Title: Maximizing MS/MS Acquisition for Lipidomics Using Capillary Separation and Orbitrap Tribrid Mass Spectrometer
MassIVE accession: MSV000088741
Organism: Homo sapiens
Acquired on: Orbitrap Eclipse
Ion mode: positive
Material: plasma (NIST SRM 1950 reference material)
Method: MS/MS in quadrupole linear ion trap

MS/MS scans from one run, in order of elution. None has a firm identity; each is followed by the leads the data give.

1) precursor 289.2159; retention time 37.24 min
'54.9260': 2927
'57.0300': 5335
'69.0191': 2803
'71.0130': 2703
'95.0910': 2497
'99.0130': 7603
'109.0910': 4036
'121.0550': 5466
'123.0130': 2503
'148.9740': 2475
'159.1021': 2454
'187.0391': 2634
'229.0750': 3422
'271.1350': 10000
Unknown.

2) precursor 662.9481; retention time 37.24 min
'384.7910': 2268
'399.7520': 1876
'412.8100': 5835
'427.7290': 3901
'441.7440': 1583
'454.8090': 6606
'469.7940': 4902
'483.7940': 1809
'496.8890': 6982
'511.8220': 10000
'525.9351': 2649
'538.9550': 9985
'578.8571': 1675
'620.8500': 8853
Reads as inorganic or metal-containing ion.

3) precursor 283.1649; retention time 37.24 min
'54.8961': 1028
'56.9921': 229
'88.0770': 3682
'142.0520': 10000 [C9H6N2+•]
Tentative composition C14H23N2O4+. This scan alone may not settle the call.
Structure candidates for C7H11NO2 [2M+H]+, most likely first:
- 1-morpholin-4-ylprop-2-en-1-one, C=CC(=O)N1CCOCC1: 24%
- other: 76%

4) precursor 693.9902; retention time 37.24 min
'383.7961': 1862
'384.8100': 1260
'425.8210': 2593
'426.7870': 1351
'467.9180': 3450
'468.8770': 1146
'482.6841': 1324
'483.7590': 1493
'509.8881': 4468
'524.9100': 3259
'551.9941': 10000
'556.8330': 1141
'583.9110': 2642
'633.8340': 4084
Reads as inorganic or metal-containing ion.

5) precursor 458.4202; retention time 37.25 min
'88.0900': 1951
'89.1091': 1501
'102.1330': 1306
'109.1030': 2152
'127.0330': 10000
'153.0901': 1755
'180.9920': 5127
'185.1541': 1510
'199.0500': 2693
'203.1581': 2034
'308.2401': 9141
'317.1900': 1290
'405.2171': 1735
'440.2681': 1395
Tentative composition C27H56NO4+. Much of the strong signal is not assigned to this ion.

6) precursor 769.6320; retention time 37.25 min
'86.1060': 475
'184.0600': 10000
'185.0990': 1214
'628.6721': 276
Tentative composition C47H86NaO6+. This ion alone may not settle the call. Much of the strong signal is not assigned to this ion.

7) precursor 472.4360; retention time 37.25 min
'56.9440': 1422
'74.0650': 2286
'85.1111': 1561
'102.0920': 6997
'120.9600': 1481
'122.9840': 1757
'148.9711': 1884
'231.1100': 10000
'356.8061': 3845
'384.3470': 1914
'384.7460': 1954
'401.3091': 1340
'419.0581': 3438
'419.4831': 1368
Tentative composition C28H58NO4+. Much of the strong signal is not assigned to this ion.

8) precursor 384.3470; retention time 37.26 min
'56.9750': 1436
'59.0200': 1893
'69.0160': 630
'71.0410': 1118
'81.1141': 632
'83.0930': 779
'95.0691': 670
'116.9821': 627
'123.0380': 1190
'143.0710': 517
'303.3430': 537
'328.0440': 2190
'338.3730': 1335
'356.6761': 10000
Tentative composition C23H46NO3+. Much of the strong signal is not assigned to this ion.

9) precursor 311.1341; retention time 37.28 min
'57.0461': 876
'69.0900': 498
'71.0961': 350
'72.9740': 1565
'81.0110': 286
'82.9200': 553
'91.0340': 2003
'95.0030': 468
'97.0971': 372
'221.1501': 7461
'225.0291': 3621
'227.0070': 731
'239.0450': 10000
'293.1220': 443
Reads as siloxane background ion. This scan alone may not settle the call.

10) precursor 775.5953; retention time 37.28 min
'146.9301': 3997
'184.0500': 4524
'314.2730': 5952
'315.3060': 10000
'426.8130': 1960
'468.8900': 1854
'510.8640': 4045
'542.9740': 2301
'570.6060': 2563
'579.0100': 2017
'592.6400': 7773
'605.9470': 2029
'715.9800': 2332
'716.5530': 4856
Tentative composition C42H84N2O8P+.

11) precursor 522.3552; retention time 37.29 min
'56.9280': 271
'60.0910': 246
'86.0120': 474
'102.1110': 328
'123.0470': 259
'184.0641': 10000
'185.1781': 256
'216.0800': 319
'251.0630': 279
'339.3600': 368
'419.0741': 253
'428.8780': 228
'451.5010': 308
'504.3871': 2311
Tentative composition C26H53NO7P+.

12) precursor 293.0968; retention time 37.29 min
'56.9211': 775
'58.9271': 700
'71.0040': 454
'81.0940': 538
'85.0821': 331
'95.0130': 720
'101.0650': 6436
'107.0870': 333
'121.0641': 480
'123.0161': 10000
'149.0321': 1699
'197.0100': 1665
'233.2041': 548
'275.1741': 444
Composition C19H14FO2+; not identified further. This scan alone may not settle the call. Much of the strong signal is not assigned to this ion.

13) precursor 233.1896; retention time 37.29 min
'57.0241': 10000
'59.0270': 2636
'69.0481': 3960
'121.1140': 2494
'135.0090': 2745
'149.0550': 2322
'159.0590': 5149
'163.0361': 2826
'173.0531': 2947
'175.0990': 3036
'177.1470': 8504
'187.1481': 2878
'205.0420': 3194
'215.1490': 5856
Neutral losses: C2H6O to 187.1481.

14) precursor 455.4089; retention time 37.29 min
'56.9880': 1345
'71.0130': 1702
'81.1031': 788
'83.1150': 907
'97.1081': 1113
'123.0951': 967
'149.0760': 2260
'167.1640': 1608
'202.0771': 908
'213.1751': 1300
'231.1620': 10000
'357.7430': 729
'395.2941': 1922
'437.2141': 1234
No annotation.

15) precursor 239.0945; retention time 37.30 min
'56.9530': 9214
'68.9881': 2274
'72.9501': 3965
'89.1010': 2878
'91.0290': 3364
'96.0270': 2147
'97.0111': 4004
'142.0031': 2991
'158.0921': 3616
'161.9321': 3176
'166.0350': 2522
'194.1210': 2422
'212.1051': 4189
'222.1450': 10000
Unassigned.

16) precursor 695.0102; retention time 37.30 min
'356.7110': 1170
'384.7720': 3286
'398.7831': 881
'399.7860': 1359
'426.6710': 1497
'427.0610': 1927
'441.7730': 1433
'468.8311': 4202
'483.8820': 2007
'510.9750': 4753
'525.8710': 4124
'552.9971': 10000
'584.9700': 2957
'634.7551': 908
Reads as inorganic or metal-containing ion.

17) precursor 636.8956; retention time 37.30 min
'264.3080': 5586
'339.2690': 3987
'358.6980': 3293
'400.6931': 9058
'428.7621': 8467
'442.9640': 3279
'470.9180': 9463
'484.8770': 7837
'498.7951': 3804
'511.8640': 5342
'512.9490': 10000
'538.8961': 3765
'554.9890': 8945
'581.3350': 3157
Reads as inorganic or metal-containing ion.

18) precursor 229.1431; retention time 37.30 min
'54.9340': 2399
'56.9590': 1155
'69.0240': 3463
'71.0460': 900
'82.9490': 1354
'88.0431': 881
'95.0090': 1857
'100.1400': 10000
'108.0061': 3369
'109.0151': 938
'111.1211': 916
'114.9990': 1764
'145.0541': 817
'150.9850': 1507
Tentative composition C12H21O4+. This ion alone may not settle the call. Much of the strong signal is not assigned to this ion.

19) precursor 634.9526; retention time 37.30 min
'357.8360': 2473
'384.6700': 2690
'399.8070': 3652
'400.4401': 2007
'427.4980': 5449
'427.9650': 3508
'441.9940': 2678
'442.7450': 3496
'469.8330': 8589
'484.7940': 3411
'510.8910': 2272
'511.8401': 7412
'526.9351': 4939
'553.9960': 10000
Reads as inorganic or metal-containing ion.

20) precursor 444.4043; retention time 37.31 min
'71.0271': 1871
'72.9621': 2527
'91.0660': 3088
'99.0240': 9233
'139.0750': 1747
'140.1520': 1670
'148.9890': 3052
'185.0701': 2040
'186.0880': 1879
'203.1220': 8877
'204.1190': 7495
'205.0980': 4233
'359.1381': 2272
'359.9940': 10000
Composition C26H54NO4+; not identified further. This scan alone may not settle the call. Much of the strong signal is not assigned to this ion.

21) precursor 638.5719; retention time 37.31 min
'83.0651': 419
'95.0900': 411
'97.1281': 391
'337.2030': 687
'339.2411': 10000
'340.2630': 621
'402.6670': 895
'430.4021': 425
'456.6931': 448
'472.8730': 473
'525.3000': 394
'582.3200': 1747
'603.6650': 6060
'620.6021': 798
Tentative composition C39H76NO5+.

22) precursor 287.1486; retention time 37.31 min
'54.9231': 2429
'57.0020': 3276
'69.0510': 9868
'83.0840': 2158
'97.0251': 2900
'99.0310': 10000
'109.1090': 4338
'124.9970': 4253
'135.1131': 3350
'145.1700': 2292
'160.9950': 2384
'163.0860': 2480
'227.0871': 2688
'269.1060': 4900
Unassigned.

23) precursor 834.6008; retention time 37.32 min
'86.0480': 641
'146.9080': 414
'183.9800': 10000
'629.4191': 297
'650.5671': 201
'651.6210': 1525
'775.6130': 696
Tentative composition C48H85NO8P+.

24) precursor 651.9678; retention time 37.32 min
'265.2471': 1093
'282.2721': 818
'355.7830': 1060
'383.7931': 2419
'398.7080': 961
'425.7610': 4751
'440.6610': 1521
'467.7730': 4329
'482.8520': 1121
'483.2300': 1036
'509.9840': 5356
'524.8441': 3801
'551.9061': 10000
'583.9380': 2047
Reads as inorganic or metal-containing ion.

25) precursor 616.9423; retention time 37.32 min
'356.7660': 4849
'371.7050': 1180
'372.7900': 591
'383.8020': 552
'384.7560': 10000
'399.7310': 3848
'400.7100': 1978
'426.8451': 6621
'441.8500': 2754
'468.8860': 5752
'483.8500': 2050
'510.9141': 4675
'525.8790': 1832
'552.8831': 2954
Reads as inorganic or metal-containing ion.

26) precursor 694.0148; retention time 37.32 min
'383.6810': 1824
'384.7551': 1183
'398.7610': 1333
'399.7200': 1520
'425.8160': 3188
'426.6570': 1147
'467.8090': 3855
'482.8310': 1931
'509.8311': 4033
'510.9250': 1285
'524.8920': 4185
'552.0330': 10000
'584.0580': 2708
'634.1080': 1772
Reads as inorganic or metal-containing ion.

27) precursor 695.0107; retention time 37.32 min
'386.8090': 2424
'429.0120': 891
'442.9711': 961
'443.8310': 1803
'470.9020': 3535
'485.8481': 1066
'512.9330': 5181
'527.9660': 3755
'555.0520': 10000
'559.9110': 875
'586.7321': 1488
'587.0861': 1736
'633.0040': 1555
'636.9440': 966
Reads as inorganic or metal-containing ion.

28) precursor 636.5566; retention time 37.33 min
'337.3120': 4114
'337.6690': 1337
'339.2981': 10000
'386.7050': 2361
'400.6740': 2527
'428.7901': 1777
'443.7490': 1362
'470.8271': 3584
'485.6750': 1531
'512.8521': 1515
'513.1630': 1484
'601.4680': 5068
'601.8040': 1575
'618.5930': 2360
Tentative composition C39H74NO5+. This scan alone may not settle the call. Much of the strong signal is not assigned to this ion.

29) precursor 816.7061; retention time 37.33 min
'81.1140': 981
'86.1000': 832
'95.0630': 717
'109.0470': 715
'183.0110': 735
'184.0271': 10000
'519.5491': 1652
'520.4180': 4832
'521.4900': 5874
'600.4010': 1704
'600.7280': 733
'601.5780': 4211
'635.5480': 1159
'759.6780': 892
Tentative composition C47H96N2O6P+. What was isolated is the M+1 isotope of that ion.
